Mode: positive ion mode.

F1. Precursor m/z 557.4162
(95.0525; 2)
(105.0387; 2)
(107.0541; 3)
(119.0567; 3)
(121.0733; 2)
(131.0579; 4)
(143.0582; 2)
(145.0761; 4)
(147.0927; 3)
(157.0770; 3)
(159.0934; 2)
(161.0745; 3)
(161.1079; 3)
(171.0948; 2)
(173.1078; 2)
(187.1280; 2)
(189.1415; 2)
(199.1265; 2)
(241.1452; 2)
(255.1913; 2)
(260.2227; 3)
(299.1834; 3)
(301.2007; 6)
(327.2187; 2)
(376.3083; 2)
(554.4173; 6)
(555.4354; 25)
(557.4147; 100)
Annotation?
By mass alone: 173.1078 C11H13N2+, 161.1079 C10H13N2+, 145.0761 C9H9N2+. RT = 589 s

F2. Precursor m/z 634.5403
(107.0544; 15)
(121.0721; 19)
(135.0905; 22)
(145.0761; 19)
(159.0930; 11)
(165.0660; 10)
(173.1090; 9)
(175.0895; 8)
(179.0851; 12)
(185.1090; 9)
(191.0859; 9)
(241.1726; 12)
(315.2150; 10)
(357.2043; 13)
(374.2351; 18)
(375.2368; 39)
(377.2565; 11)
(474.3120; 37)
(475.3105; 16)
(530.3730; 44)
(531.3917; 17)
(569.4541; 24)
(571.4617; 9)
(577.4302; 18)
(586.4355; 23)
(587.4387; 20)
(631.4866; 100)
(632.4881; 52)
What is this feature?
By mass alone: 145.0761 C9H9N2+. RT = 626 s

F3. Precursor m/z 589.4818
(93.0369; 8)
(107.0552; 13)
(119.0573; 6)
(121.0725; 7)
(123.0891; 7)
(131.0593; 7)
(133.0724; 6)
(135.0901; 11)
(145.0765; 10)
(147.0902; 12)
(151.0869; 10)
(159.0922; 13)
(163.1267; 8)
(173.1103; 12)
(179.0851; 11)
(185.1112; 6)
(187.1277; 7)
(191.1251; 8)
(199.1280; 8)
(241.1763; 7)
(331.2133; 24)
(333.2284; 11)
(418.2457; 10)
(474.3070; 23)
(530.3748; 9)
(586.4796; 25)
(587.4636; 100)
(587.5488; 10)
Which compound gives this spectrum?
By mass alone: 159.0922 C10H11N2+, 151.0869 C8H11N2O+, 145.0765 C9H9N2+. RT = 629 s

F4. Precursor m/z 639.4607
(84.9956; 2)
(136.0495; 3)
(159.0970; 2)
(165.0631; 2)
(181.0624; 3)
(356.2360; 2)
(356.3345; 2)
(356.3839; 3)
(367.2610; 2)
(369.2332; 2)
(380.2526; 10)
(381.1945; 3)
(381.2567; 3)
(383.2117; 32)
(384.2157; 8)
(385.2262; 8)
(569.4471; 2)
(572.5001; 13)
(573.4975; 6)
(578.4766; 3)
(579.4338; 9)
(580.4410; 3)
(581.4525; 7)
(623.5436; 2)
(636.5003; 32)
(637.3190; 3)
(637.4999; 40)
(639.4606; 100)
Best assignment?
Ion formula probably C38H64NaO6+. RT = 636 s

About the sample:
The study covers: Sarcophyton glaucum, Sarcophyton trocheliophorum
Instrument: maXis
Method: C18 reverse phase, ESI positive, maXis
Extract: dichloromethane-methanol (1:1)
Data set: Sarcophyton coral samples from Palau
